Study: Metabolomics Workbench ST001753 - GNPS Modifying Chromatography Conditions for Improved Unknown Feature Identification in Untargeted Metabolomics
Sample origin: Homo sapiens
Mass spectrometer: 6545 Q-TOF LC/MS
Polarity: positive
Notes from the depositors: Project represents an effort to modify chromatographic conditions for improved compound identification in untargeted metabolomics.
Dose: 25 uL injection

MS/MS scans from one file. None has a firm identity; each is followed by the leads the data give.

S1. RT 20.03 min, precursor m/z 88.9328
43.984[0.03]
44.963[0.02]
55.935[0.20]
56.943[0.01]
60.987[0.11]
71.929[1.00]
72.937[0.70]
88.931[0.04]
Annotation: Likely inorganic or metal-containing ion.

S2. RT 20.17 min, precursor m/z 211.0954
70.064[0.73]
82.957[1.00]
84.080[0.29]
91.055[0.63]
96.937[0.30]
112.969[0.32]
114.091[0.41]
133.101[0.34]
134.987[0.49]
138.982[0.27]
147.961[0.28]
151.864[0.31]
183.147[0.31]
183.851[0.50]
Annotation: Small ions: 70.064 C4H8N+. Often a marker: 70.064 (proline immonium); isomers are possible.

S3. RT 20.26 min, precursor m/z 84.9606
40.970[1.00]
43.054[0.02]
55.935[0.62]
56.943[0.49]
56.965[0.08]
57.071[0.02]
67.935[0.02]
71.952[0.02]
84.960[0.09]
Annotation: Likely inorganic or metal-containing ion.

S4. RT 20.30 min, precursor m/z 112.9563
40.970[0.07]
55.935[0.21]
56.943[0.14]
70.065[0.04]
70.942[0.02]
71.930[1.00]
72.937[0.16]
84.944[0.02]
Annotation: Likely inorganic or metal-containing ion.

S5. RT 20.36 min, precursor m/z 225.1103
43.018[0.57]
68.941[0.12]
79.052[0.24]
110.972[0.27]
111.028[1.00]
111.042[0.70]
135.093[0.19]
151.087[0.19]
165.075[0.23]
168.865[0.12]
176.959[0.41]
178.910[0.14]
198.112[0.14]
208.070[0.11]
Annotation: Precursor loses C6H10O4 to 79.052. Small ions: 43.018 C2H3O+.

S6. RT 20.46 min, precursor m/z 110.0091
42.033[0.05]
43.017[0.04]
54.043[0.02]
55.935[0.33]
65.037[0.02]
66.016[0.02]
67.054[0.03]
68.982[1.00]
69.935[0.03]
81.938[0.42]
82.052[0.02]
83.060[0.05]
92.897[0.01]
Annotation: Likely inorganic or metal-containing ion.

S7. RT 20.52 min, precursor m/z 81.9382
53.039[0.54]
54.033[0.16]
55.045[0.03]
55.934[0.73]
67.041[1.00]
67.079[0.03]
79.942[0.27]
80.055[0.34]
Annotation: Unknown.

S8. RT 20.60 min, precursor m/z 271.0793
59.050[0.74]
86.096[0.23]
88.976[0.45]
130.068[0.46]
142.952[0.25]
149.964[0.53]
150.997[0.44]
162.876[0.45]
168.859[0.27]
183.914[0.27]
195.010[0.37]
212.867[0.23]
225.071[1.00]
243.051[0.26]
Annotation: Precursor loses CH2O2 to 225.071. Small ions: 59.050 C3H7O+.
